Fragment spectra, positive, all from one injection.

dict(Title=1, ParentMz=480.4261, PrecursorCharge="1+", mz=[463.3998, 447.3483, 313.3099, 239.1491, 195.1230, 177.1123, 151.0968, 149.0236, 133.0860, 117.0911, 111.1171, 99.1170, 97.1013, 89.0599, 85.1014, 83.0858], height=[31, 3, 4, 22, 3, 11, 4, 3, 58, 2, 3, 3, 6, 100, 19, 5], ion=["C26H55O6+ (loss of NH3)", "", "", "C10H23O6+", "", "", "C6H15O4+", "", "", "", "", "", "C7H13+", "", "C6H13+", "C6H11+"])
ID: Tentatively 2-[2-[2-[2-(2-hexadecoxyethoxy)ethoxy]ethoxy]ethoxy]ethanol, CCCCCCCCCCCCCCCCOCCOCCOCCOCCOCCO or a related isomer (C26H54O6, [M+NH4]+). Likely class: Organooxygen compounds. Confidence 0.69. tR 6.0 min.
Ranked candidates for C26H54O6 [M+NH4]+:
69% 2-[2-[2-[2-(2-hexadecoxyethoxy)ethoxy]ethoxy]ethoxy]ethanol, CCCCCCCCCCCCCCCCOCCOCCOCCOCCOCCO
31% other

dict(Title=2, ParentMz=680.4810, PrecursorCharge="1+", mz=[663.4543, 607.3915, 551.3289, 495.2661, 439.2036, 383.1411, 327.0777], height=[31, 45, 48, 100, 58, 28, 10], ion=["C42H64O4P+ (loss of NH3)", "C38H56O4P+ (loss of C4H11N)", "C34H48O4P+ (loss of C8H19N)", "C30H40O4P+ (loss of C12H27N)", "C26H32O4P+", "C22H24O4P+", "C18H16O4P+"])
ID: Likely Tris(2,4-di-tert-butylphenyl)phosphate, CC(C)(C)c1ccc(OP(=O)(Oc2ccc(C(C)(C)C)cc2C(C)(C)C)Oc2ccc(C(C)(C)C)cc2C(C)(C)C)c(C(C)(C)C)c1 (C42H63O4P, [M+NH4]+). Likely class: Organic phosphoric acids and derivatives. Confidence 0.84. tR 6.0 min.
Ranked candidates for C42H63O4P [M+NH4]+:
84% Tris(2,4-di-tert-butylphenyl)phosphate, CC(C)(C)c1ccc(OP(=O)(Oc2ccc(C(C)(C)C)cc2C(C)(C)C)Oc2ccc(C(C)(C)C)cc2C(C)(C)C)c(C(C)(C)C)c1
16% other

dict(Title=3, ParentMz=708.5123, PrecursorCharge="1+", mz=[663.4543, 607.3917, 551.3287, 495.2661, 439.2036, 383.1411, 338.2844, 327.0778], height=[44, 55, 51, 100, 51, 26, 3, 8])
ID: Mass differences fit C2H7N to 663.4543. Tentative formulas, best first: C44H71NO4P+ (score 0.09, explains 100%). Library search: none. tR 6.0 min.

dict(Title=4, ParentMz=732.5635, PrecursorCharge="1+", mz=[715.5335, 603.4103, 447.3470, 389.3423, 321.2434, 277.2161, 261.2214, 259.2057, 247.2058, 233.1896, 177.1123, 165.0912, 163.1121, 161.0963, 149.0963, 147.0807, 135.0806, 133.0860, 131.0703, 121.0649, 89.0599, 87.0443], height=[9, 14, 6, 22, 7, 22, 6, 7, 10, 5, 23, 6, 6, 6, 7, 15, 23, 73, 5, 24, 100, 14], ion=["C40H75O10+ (loss of NH3)", "C32H59O10+ (loss of C8H19N)", "", "C26H45O2+", "C20H33O3+", "C18H29O2+", "C18H29O+", "C18H27O+", "C17H27O+", "C16H25O+", "", "C10H13O2+", "C11H15O+", "C11H13O+", "C10H13O+", "C10H11O+", "C9H11O+", "", "C6H11O3+", "C8H9O+", "", "C4H7O2+"])
ID: Tentatively CCCCCCCCOCCOCCOCCOCCOCCOCCOCCOCCOCCOc1ccc(CCCCCCCC)cc1 or a related isomer (C40H74O10, [M+NH4]+). Confidence 0.51. tR 6.0 min.
Ranked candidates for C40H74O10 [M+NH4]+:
9% CC(C)(C)CC(C)(C)c1ccc(OCCOCCOCCOCCOCCOCCOCCOCCOCCO)c(C(C)(C)CC(C)(C)C)c1
7% CCCCCCCCOCCOCCOCCOCCOCCOCCOCCOCCOCCOc1ccc(CCCCCCCC)cc1
84% other

dict(Title=5, ParentMz=540.4625, PrecursorCharge="1+", mz=[540.4639, 522.4515, 383.2816, 297.2791, 283.2623, 271.1548, 213.1493, 174.1131, 156.1020, 139.0757, 138.0914, 133.0863, 126.0918, 121.0649, 120.0809, 109.1014, 95.0857, 95.0495, 93.0702, 89.0601, 83.0858, 82.0657], height=[100, 27, 5, 5, 14, 8, 12, 7, 29, 7, 46, 9, 10, 12, 7, 4, 8, 8, 8, 16, 5, 4], ion=["precursor", "C32H60NO4+ (loss of H2O)", "C22H39O5+ (loss of C10H23N)", "C19H37O2+", "C18H35O2+", "C14H23O5+", "C12H21O3+", "C8H16NO3+", "C8H14NO2+", "C8H11O2+", "C8H12NO+", "", "C7H12NO+", "C8H9O+", "C8H10N+", "C8H13+", "C7H11+", "C6H7O+", "C7H9+", "", "C6H11+", "C5H8N+"])
ID: Tentative composition C32H62NO5+. Confidence 0.78. tR 6.1 min.

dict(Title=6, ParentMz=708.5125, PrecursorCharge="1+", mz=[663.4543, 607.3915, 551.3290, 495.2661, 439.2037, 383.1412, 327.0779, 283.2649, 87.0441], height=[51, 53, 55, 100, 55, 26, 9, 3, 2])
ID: Mass differences fit C2H7N to 663.4543. Tentative formulas, best first: C44H71NO4P+ (score 0.08, explains 97%). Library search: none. tR 6.1 min.

dict(Title=7, ParentMz=992.7466, PrecursorCharge="1+", mz=[875.4599, 819.3936, 805.7182, 804.3791, 763.3380, 758.3728, 687.3006, 631.2463, 627.3721, 598.2092, 575.1754, 406.7662, 177.1124, 147.1170, 133.0862, 131.0706, 117.0910, 97.1015, 91.0542, 89.0599, 87.0442, 85.1015], height=[14, 15, 4, 14, 5, 6, 27, 13, 4, 5, 5, 4, 14, 24, 49, 7, 20, 8, 4, 100, 24, 15], ion=["", "", "", "", "", "", "", "", "", "", "", "", "C8H17O4+", "C11H15+", "C6H13O3+", "C6H11O3+", "C6H13O2+", "C7H13+", "", "C4H9O2+", "C4H7O2+", "C6H13+"])
ID: Ion C50H106NO17+, likely [M+NH4]+ of C50H102O17; structure open. Confidence 0.74. tR 6.2 min.
Ranked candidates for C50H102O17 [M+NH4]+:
50% CCCCCCCCCCCCCCCCCCOCCOCCOCCOCCOCCOCCOCCOCCOCCOCCOCCOCCOCCOCCOCCOCCO
8% CC(C)CCCCCCCCCCCCCCCOCCOCCOCCOCCOCCOCCOCCOCCOCCOCCOCCOCCOCCOCCOCCOCCO
42% other

dict(Title=8, ParentMz=680.4801, PrecursorCharge="1+", mz=[663.4542, 607.3914, 551.3290, 512.2473, 495.2661, 439.2037, 383.1410, 327.0782, 87.0442], height=[41, 54, 57, 6, 100, 58, 29, 10, 2], ion=["C42H64O4P+ (loss of NH3)", "C38H56O4P+ (loss of C4H11N)", "C34H48O4P+ (loss of C8H19N)", "", "C30H40O4P+ (loss of C12H27N)", "C26H32O4P+", "C22H24O4P+", "C18H16O4P+", ""])
ID: Likely Tris(2,4-di-tert-butylphenyl)phosphate, CC(C)(C)c1ccc(OP(=O)(Oc2ccc(C(C)(C)C)cc2C(C)(C)C)Oc2ccc(C(C)(C)C)cc2C(C)(C)C)c(C(C)(C)C)c1 (C42H63O4P, [M+NH4]+). Likely class: Organic phosphoric acids and derivatives. Confidence 0.84. tR 6.2 min.
Ranked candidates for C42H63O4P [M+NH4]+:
84% Tris(2,4-di-tert-butylphenyl)phosphate, CC(C)(C)c1ccc(OP(=O)(Oc2ccc(C(C)(C)C)cc2C(C)(C)C)Oc2ccc(C(C)(C)C)cc2C(C)(C)C)c(C(C)(C)C)c1
16% other

dict(Title=9, ParentMz=772.6193, PrecursorCharge="1+", mz=[772.6166, 718.9709, 311.9001, 264.2672, 258.7432, 177.1122, 160.8450, 133.0864, 117.0914, 111.1174, 109.1008, 107.0857, 97.1012, 89.0598, 87.0442, 85.1014, 80.1057], height=[10, 5, 5, 8, 5, 23, 4, 51, 5, 5, 5, 6, 8, 100, 7, 11, 5], ion=["precursor", "", "", "C18H34N+", "", "C8H17O4+", "", "C6H13O3+", "C6H13O2+", "C8H15+", "C8H13+", "C8H11+", "C7H13+", "C4H9O2+", "C4H7O2+", "C6H13+", ""])
ID: Likely CCCCCCCCCCCCCCCCCCOCCOCCOCCOCCOCCOCCOCCOCCOCCOCCOCCO or a close isomer (C40H82O12, [M+NH4]+). Likely class: Organooxygen compounds. Confidence 0.70. tR 6.3 min.
Ranked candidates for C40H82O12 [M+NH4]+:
70% CCCCCCCCCCCCCCCCCCOCCOCCOCCOCCOCCOCCOCCOCCOCCOCCOCCO
30% other

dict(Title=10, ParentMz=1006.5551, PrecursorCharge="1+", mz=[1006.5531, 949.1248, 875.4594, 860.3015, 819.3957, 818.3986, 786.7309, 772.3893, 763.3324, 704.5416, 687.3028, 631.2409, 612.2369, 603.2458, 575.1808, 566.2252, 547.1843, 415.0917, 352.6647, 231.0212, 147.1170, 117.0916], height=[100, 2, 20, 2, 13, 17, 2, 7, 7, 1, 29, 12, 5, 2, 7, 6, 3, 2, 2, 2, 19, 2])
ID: Small ions: 147.1170 C11H15+, 117.0916 C6H13O2+. Formula: undetermined. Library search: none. tR 6.3 min.

dict(Title=11, ParentMz=680.4827, PrecursorCharge="1+", mz=[663.4539, 607.3913, 551.3290, 495.2660, 439.2036, 383.1409, 327.0787, 199.1690], height=[38, 56, 51, 100, 60, 31, 10, 6], ion=["C42H64O4P+ (loss of NH3)", "C38H56O4P+ (loss of C4H11N)", "C34H48O4P+ (loss of C8H19N)", "C30H40O4P+ (loss of C12H27N)", "C26H32O4P+", "C22H24O4P+", "C18H16O4P+", ""])
ID: Likely Tris(2,4-di-tert-butylphenyl)phosphate, CC(C)(C)c1ccc(OP(=O)(Oc2ccc(C(C)(C)C)cc2C(C)(C)C)Oc2ccc(C(C)(C)C)cc2C(C)(C)C)c(C(C)(C)C)c1 (C42H63O4P, [M+NH4]+). Likely class: Organic phosphoric acids and derivatives. Confidence 0.84. tR 6.3 min.
Ranked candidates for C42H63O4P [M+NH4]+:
84% Tris(2,4-di-tert-butylphenyl)phosphate, CC(C)(C)c1ccc(OP(=O)(Oc2ccc(C(C)(C)C)cc2C(C)(C)C)Oc2ccc(C(C)(C)C)cc2C(C)(C)C)c(C(C)(C)C)c1
16% other

dict(Title=12, ParentMz=680.4786, PrecursorCharge="1+", mz=[663.4509, 622.3599, 614.9337, 607.3912, 551.3298, 495.2650, 439.2022, 383.1382, 327.0769, 273.1482, 203.1432, 199.1694, 185.1535, 161.0963, 147.0800, 133.0864, 119.0860, 95.0854, 89.0599, 87.0441, 85.1015, 81.0703], height=[32, 4, 4, 58, 62, 100, 53, 24, 7, 5, 6, 51, 6, 6, 8, 8, 5, 6, 6, 5, 4, 4], ion=["C42H64O4P+ (loss of NH3)", "", "", "C38H56O4P+ (loss of C4H11N)", "C34H48O4P+ (loss of C8H19N)", "C30H40O4P+ (loss of C12H27N)", "C26H32O4P+", "", "C18H16O4P+", "", "C14H19O+", "", "", "C11H13O+", "C10H11O+", "", "C9H11+", "C7H11+", "", "", "C6H13+", ""])
ID: Likely Tris(2,4-di-tert-butylphenyl)phosphate, CC(C)(C)c1ccc(OP(=O)(Oc2ccc(C(C)(C)C)cc2C(C)(C)C)Oc2ccc(C(C)(C)C)cc2C(C)(C)C)c(C(C)(C)C)c1 (C42H63O4P, [M+NH4]+). Likely class: Organic phosphoric acids and derivatives. Confidence 0.81. tR 6.3 min.
Ranked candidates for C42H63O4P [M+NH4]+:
81% Tris(2,4-di-tert-butylphenyl)phosphate, CC(C)(C)c1ccc(OP(=O)(Oc2ccc(C(C)(C)C)cc2C(C)(C)C)Oc2ccc(C(C)(C)C)cc2C(C)(C)C)c(C(C)(C)C)c1
19% other

dict(Title=13, ParentMz=540.4634, PrecursorCharge="1+", mz=[540.4626, 522.4523, 504.4410, 311.2941, 256.2637, 174.1126, 156.1022, 139.0752, 138.0914, 126.0913, 121.0647, 120.0808, 110.0967, 98.0967, 95.0855, 95.0492, 94.0651, 93.0700, 83.0857, 82.0654, 81.0701, 79.0546], height=[100, 30, 3, 6, 3, 13, 37, 9, 54, 11, 6, 5, 6, 3, 8, 7, 7, 9, 4, 6, 5, 3], ion=["precursor", "C32H60NO4+ (loss of H2O)", "C32H58NO3+ (loss of 2 H2O)", "C20H39O2+", "C16H34NO+", "C8H16NO3+", "C8H14NO2+", "C8H11O2+", "C8H12NO+", "C7H12NO+", "C8H9O+", "C8H10N+", "C7H12N+", "C6H12N+", "C7H11+", "C6H7O+", "C6H8N+", "C7H9+", "C6H11+", "C5H8N+", "C6H9+", "C6H7+"])
ID: Likely the lipid Cer 32:2;O4 (C32H61NO5, [M+H]+). Confidence 0.85. tR 6.4 min.

dict(Title=14, ParentMz=400.3802, PrecursorCharge="1+", mz=[400.3790, 311.2939, 88.0758], height=[62, 100, 13], ion=["precursor", "C20H39O2+ (loss of C4H11NO)", "C4H10NO+"])
ID: Tentative composition C24H50NO3+. Confidence 0.77. tR 6.4 min.

dict(Title=15, ParentMz=371.3344, PrecursorCharge="1+", mz=[371.3347, 353.3242, 259.2101, 217.1618, 203.1467, 189.1306, 185.1355, 125.1324, 123.1168, 119.0524, 115.0576, 111.1170, 109.1015, 105.0370, 101.0419, 97.1013, 95.0855, 87.0264, 85.1013, 83.0857, 81.0702, 77.0058], height=[100, 2, 1, 1, 1, 1, 1, 2, 1, 1, 1, 6, 2, 1, 2, 11, 4, 7, 5, 10, 4, 2], ion=["precursor", "C23H45S+ (loss of H2O)", "C15H31OS+ (loss of C8H16)", "C12H25OS+ (loss of C11H22)", "C11H23OS+ (loss of C12H24)", "C10H21OS+ (loss of C13H26)", "C11H21S+ (loss of C12H26O)", "C9H17+", "C9H15+", "C5H11OS+", "C6H11S+", "C8H15+", "C8H13+", "C4H9OS+", "C5H9S+", "C7H13+", "C7H11+", "C4H7S+", "C6H13+", "C6H11+", "C6H9+", "C2H5OS+"])
ID: Tentative composition C23H47OS+. Confidence 0.59. tR 6.4 min.

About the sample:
Sample origin: Amycolatopsis
Mass spectrometer: Q-Exactive
Study design: Non-targeted MS/MS profiling of extracts from Amycolatopsis cell cultures, with blank runs included.
Preparation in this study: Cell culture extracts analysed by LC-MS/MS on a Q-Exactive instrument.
Method: Q-Exactive LC-MS/MS
Material: cell culture extract
Title: Amycolatopsis Extracts
